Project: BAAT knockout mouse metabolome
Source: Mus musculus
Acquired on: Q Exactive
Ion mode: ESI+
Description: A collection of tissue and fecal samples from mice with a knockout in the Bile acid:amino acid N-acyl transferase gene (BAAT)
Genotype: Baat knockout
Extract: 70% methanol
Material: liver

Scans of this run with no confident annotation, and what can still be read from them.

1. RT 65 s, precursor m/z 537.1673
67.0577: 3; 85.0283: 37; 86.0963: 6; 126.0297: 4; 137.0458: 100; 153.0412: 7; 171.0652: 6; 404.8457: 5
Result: Tentatively Inosine, O=c1nc[nH]c2c1ncn2C1OC(CO)C(O)C1O (C10H12N4O5, [2M+H]+). This ion alone may not settle the call.
Annotated peaks: m/z 85.0283 C4H5O2+; m/z 86.0963 C5H12N+; m/z 137.0458 C5H5N4O+; m/z 153.0412 C5H5N4O2+; m/z 171.0652 C8H11O4+

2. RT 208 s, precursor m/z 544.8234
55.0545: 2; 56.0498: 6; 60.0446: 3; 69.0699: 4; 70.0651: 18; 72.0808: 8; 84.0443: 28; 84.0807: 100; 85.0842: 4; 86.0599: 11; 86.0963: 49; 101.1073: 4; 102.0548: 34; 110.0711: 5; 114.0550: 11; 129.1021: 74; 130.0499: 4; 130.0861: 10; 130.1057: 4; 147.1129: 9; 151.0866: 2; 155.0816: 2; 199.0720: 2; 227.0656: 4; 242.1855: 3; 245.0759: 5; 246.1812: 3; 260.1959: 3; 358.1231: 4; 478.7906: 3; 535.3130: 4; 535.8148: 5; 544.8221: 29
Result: Small ions: 147.1129 C6H15N2O2+, 130.0861 C6H12NO2+, 114.0550 C5H8NO2+, 102.0548 C4H8NO2+, 86.0963 C5H12N+, 86.0599 C4H8NO+, 84.0807 C5H10N+, 84.0443 C4H6NO+, 72.0808 C4H10N+, 70.0651 C4H8N+, 56.0498 C3H6N+. Often a marker: 86.0963 (leucine or isoleucine immonium), 84.0807 (lysine or pipecolate immonium), 84.0443 (glutamate or glutamine fragment); isomers are possible.

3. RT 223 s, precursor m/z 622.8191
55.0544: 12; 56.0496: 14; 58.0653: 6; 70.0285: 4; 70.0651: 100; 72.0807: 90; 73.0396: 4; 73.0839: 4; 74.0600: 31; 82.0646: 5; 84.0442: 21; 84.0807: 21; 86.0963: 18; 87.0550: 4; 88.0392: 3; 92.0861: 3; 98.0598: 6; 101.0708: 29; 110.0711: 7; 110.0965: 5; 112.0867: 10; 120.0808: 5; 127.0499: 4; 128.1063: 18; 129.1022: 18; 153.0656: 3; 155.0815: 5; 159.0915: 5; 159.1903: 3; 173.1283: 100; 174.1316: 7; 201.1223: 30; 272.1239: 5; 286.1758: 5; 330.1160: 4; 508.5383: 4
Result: Small ions: 173.1283 C8H17N2O2+, 159.0915 C10H11N2+, 155.0815 C7H11N2O2+, 112.0867 C5H10N3+, 110.0711 C5H8N3+, 101.0708 C4H9N2O+, 86.0963 C5H12N+, 84.0807 C5H10N+, 84.0442 C4H6NO+, 74.0600 C3H8NO+, 72.0807 C4H10N+, 70.0651 C4H8N+, 58.0653 C3H8N+, 56.0496 C3H6N+, 55.0544 C4H7+. Often a marker: 86.0963 (leucine or isoleucine immonium), 84.0807 (lysine or pipecolate immonium), 84.0442 (glutamate or glutamine fragment); isomers are possible.

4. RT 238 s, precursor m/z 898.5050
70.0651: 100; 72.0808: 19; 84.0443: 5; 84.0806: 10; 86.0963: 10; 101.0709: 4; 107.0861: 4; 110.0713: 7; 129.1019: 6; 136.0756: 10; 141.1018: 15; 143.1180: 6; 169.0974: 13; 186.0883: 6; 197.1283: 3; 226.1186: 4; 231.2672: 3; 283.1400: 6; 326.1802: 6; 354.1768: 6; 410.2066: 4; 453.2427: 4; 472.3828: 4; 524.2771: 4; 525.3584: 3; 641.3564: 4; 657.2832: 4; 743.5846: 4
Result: Small ions: 169.0974 C8H13N2O2+, 143.1180 C7H15N2O+, 136.0756 C8H10NO+, 110.0713 C5H8N3+, 86.0963 C5H12N+, 84.0806 C5H10N+, 72.0808 C4H10N+, 70.0651 C4H8N+. Often a marker: 70.0651 (proline immonium); isomers are possible.

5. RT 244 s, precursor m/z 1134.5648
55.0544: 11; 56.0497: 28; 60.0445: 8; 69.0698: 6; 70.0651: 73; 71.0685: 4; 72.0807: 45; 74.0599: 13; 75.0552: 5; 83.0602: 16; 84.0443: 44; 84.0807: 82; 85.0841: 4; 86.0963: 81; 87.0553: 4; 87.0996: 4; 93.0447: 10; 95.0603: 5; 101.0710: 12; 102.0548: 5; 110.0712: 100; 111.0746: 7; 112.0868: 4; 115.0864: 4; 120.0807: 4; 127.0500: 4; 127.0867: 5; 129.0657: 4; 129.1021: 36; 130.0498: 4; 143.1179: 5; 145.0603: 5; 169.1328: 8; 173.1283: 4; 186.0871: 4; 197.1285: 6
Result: Small ions: 143.1179 C7H15N2O+, 110.0712 C5H8N3+, 102.0548 C4H8NO2+, 101.0710 C4H9N2O+, 93.0447 C5H5N2+, 86.0963 C5H12N+, 84.0807 C5H10N+, 84.0443 C4H6NO+, 83.0602 C4H7N2+, 75.0552 C2H7N2O+, 74.0599 C3H8NO+, 72.0807 C4H10N+, 70.0651 C4H8N+, 69.0698 C5H9+, 60.0445 C2H6NO+, 56.0497 C3H6N+, 55.0544 C4H7+. Often a marker: 110.0712 (histidine immonium), 86.0963 (leucine or isoleucine immonium), 84.0807 (lysine or pipecolate immonium); isomers are possible.

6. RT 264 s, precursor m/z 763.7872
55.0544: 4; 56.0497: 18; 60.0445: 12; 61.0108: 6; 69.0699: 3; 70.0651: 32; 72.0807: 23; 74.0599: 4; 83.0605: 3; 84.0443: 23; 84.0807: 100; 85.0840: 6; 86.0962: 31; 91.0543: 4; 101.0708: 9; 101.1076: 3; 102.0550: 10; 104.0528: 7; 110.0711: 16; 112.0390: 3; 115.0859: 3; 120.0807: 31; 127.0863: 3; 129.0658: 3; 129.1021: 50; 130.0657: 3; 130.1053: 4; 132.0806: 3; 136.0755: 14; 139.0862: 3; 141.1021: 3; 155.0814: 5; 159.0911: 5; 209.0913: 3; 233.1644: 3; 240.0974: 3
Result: Small ions: 136.0755 C8H10NO+, 110.0711 C5H8N3+, 102.0550 C4H8NO2+, 101.0708 C4H9N2O+, 86.0962 C5H12N+, 84.0807 C5H10N+, 84.0443 C4H6NO+, 72.0807 C4H10N+, 70.0651 C4H8N+, 60.0445 C2H6NO+, 56.0497 C3H6N+. Often a marker: 110.0711 (histidine immonium), 86.0962 (leucine or isoleucine immonium), 84.0807 (lysine or pipecolate immonium); isomers are possible.

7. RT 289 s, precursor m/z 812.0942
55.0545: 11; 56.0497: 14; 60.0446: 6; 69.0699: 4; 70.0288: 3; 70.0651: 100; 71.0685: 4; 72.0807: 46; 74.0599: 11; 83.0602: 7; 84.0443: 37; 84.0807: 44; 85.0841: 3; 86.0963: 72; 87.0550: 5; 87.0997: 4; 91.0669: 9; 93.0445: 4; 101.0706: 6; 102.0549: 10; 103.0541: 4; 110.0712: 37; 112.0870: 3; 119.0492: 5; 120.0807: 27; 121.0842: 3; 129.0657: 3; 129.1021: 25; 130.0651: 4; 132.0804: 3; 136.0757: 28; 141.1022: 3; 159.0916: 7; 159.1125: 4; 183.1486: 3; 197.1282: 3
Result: Small ions: 159.0916 C10H11N2+, 136.0757 C8H10NO+, 110.0712 C5H8N3+, 102.0549 C4H8NO2+, 101.0706 C4H9N2O+, 87.0550 C3H7N2O+, 86.0963 C5H12N+, 84.0807 C5H10N+, 84.0443 C4H6NO+, 83.0602 C4H7N2+, 74.0599 C3H8NO+, 72.0807 C4H10N+, 70.0651 C4H8N+, 60.0446 C2H6NO+, 56.0497 C3H6N+, 55.0545 C4H7+. Often a marker: 136.0757 (tyrosine immonium), 110.0712 (histidine immonium), 86.0963 (leucine or isoleucine immonium); isomers are possible.

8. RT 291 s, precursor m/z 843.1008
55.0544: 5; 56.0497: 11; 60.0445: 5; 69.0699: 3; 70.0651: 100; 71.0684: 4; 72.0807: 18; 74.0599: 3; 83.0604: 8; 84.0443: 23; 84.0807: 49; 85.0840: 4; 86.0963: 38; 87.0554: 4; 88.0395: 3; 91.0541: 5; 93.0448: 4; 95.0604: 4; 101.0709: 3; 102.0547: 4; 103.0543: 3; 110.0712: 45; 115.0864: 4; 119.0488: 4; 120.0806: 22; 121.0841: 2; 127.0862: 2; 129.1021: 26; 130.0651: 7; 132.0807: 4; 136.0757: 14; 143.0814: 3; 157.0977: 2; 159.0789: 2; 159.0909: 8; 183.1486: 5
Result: Small ions: 159.0909 C10H11N2+, 136.0757 C8H10NO+, 130.0651 C9H8N+, 110.0712 C5H8N3+, 91.0541 C7H7+, 86.0963 C5H12N+, 84.0807 C5H10N+, 84.0443 C4H6NO+, 83.0604 C4H7N2+, 72.0807 C4H10N+, 70.0651 C4H8N+, 60.0445 C2H6NO+, 56.0497 C3H6N+. Often a marker: 110.0712 (histidine immonium), 86.0963 (leucine or isoleucine immonium), 84.0807 (lysine or pipecolate immonium); isomers are possible.

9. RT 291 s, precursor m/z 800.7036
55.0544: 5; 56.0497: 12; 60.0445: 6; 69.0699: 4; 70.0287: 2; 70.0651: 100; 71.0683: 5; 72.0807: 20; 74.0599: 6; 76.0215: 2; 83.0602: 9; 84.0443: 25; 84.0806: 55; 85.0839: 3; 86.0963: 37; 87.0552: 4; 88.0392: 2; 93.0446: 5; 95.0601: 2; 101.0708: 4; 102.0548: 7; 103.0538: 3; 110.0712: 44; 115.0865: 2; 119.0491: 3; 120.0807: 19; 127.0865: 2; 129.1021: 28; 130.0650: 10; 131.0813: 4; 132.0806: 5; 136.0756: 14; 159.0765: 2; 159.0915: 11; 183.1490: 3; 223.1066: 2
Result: Small ions: 159.0915 C10H11N2+, 136.0756 C8H10NO+, 132.0806 C9H10N+, 130.0650 C9H8N+, 110.0712 C5H8N3+, 102.0548 C4H8NO2+, 93.0446 C5H5N2+, 86.0963 C5H12N+, 84.0806 C5H10N+, 84.0443 C4H6NO+, 83.0602 C4H7N2+, 74.0599 C3H8NO+, 72.0807 C4H10N+, 70.0651 C4H8N+, 60.0445 C2H6NO+, 56.0497 C3H6N+. Often a marker: 110.0712 (histidine immonium), 86.0963 (leucine or isoleucine immonium), 84.0806 (lysine or pipecolate immonium); isomers are possible.

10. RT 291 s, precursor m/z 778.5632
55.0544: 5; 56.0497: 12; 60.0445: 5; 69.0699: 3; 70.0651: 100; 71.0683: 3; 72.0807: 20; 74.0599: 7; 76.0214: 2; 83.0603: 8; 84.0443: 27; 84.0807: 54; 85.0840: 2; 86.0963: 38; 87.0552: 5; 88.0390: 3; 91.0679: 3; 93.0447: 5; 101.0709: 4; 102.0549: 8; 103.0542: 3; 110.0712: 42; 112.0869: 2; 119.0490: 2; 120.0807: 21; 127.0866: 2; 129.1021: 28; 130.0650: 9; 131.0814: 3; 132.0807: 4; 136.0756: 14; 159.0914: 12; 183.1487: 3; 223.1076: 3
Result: Small ions: 159.0914 C10H11N2+, 136.0756 C8H10NO+, 130.0650 C9H8N+, 110.0712 C5H8N3+, 102.0549 C4H8NO2+, 86.0963 C5H12N+, 84.0807 C5H10N+, 84.0443 C4H6NO+, 83.0603 C4H7N2+, 74.0599 C3H8NO+, 72.0807 C4H10N+, 70.0651 C4H8N+, 60.0445 C2H6NO+, 56.0497 C3H6N+. Often a marker: 110.0712 (histidine immonium), 86.0963 (leucine or isoleucine immonium), 84.0807 (lysine or pipecolate immonium); isomers are possible.

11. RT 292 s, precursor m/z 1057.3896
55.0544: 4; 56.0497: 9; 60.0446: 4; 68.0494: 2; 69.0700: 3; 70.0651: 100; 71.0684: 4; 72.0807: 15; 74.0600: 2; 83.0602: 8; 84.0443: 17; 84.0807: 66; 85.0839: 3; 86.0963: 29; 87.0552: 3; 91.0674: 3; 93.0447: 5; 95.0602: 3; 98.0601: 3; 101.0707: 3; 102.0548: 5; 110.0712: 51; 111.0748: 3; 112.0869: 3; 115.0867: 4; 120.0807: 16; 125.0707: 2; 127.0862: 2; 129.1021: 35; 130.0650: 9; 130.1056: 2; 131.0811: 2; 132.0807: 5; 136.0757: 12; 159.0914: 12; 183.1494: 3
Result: Small ions: 159.0914 C10H11N2+, 136.0757 C8H10NO+, 130.0650 C9H8N+, 110.0712 C5H8N3+, 86.0963 C5H12N+, 84.0807 C5H10N+, 84.0443 C4H6NO+, 83.0602 C4H7N2+, 72.0807 C4H10N+, 70.0651 C4H8N+, 56.0497 C3H6N+. Often a marker: 110.0712 (histidine immonium), 86.0963 (leucine or isoleucine immonium), 84.0807 (lysine or pipecolate immonium); isomers are possible.

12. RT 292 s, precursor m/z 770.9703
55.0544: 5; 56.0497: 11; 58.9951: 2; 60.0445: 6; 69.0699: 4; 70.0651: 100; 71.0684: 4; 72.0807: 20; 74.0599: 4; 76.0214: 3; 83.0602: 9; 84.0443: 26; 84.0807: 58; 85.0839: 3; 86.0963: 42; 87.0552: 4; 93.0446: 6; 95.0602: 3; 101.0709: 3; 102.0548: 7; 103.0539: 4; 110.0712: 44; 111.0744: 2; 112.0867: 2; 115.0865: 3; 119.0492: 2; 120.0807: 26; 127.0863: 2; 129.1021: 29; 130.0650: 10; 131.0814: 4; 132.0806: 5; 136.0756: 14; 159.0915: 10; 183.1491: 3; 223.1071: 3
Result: Small ions: 159.0915 C10H11N2+, 136.0756 C8H10NO+, 130.0650 C9H8N+, 110.0712 C5H8N3+, 102.0548 C4H8NO2+, 93.0446 C5H5N2+, 86.0963 C5H12N+, 84.0807 C5H10N+, 84.0443 C4H6NO+, 83.0602 C4H7N2+, 72.0807 C4H10N+, 70.0651 C4H8N+, 60.0445 C2H6NO+, 56.0497 C3H6N+, 55.0544 C4H7+. Often a marker: 110.0712 (histidine immonium), 86.0963 (leucine or isoleucine immonium), 84.0807 (lysine or pipecolate immonium); isomers are possible.

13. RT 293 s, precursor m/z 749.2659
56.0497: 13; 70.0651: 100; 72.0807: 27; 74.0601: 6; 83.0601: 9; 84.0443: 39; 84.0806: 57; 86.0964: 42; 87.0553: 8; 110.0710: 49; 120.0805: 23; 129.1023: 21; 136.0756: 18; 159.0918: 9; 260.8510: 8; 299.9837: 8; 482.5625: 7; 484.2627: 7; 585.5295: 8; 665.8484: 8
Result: Small ions: 159.0918 C10H11N2+, 136.0756 C8H10NO+, 110.0710 C5H8N3+, 87.0553 C3H7N2O+, 86.0964 C5H12N+, 84.0806 C5H10N+, 84.0443 C4H6NO+, 83.0601 C4H7N2+, 74.0601 C3H8NO+, 72.0807 C4H10N+, 70.0651 C4H8N+, 56.0497 C3H6N+. Often a marker: 136.0756 (tyrosine immonium), 110.0710 (histidine immonium), 86.0964 (leucine or isoleucine immonium); isomers are possible.

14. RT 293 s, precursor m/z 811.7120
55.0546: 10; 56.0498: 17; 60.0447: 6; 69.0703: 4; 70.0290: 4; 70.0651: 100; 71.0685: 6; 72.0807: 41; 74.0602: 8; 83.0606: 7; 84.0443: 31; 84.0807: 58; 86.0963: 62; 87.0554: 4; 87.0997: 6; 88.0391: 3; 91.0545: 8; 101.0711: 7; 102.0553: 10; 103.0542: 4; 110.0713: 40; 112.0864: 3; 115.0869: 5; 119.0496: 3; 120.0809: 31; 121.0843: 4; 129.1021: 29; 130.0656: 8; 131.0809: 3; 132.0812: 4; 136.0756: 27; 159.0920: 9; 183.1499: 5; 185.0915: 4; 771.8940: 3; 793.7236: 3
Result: Small ions: 159.0920 C10H11N2+, 136.0756 C8H10NO+, 130.0656 C9H8N+, 110.0713 C5H8N3+, 102.0553 C4H8NO2+, 101.0711 C4H9N2O+, 91.0545 C7H7+, 86.0963 C5H12N+, 84.0807 C5H10N+, 84.0443 C4H6NO+, 83.0606 C4H7N2+, 74.0602 C3H8NO+, 72.0807 C4H10N+, 70.0651 C4H8N+, 60.0447 C2H6NO+, 56.0498 C3H6N+, 55.0546 C4H7+. Often a marker: 136.0756 (tyrosine immonium), 110.0713 (histidine immonium), 86.0963 (leucine or isoleucine immonium); isomers are possible.

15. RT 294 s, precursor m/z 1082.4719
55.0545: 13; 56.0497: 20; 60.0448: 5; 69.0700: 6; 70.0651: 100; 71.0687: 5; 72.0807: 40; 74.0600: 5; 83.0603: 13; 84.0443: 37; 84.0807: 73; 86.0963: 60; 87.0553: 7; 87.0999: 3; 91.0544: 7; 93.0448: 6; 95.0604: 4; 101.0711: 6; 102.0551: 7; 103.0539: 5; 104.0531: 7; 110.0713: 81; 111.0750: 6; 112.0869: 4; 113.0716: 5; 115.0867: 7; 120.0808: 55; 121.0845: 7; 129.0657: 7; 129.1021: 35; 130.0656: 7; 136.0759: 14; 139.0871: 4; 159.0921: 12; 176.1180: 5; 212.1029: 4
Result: Small ions: 159.0921 C10H11N2+, 136.0759 C8H10NO+, 130.0656 C9H8N+, 129.0657 C5H9N2O2+, 115.0867 C5H11N2O+, 110.0713 C5H8N3+, 103.0539 C8H7+, 102.0551 C4H8NO2+, 101.0711 C4H9N2O+, 93.0448 C5H5N2+, 91.0544 C7H7+, 87.0553 C3H7N2O+, 86.0963 C5H12N+, 84.0807 C5H10N+, 84.0443 C4H6NO+, 83.0603 C4H7N2+, 74.0600 C3H8NO+, 72.0807 C4H10N+, 70.0651 C4H8N+, 69.0700 C5H9+, 56.0497 C3H6N+, 55.0545 C4H7+. Often a marker: 110.0713 (histidine immonium), 86.0963 (leucine or isoleucine immonium), 84.0807 (lysine or pipecolate immonium); isomers are possible.

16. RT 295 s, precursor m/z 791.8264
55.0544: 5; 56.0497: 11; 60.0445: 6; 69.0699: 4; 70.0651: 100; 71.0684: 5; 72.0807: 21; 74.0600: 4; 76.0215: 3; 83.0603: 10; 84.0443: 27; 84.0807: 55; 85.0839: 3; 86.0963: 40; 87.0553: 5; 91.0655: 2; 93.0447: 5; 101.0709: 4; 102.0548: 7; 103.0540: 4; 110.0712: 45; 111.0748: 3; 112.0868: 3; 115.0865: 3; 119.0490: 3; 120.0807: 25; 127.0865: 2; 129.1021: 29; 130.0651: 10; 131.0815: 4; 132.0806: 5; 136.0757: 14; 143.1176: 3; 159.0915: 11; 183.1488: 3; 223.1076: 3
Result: Small ions: 159.0915 C10H11N2+, 136.0757 C8H10NO+, 130.0651 C9H8N+, 110.0712 C5H8N3+, 102.0548 C4H8NO2+, 93.0447 C5H5N2+, 86.0963 C5H12N+, 84.0807 C5H10N+, 84.0443 C4H6NO+, 83.0603 C4H7N2+, 72.0807 C4H10N+, 70.0651 C4H8N+, 60.0445 C2H6NO+, 56.0497 C3H6N+, 55.0544 C4H7+. Often a marker: 110.0712 (histidine immonium), 86.0963 (leucine or isoleucine immonium), 84.0807 (lysine or pipecolate immonium); isomers are possible.
